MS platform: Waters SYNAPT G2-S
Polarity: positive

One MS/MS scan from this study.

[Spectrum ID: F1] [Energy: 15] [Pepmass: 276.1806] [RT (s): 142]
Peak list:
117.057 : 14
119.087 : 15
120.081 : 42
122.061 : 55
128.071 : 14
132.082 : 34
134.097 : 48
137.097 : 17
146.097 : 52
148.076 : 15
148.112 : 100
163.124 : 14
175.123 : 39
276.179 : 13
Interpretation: Ion formula probably C13H26NO5+. A better scan would help confirm this. (p = 0.79).
Assigned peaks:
- 276.179: C13H26NO5+ (precursor)
- 148.112: C10H14N+
- 148.076: C9H10NO+
- 146.097: C10H12N+
- 137.097: C9H13O+
- 134.097: C9H12N+
- 132.082: C9H10N+
- 128.071: C6H10NO2+
- 122.061: C7H8NO+
- 120.081: C8H10N+
- 119.087: C9H11+
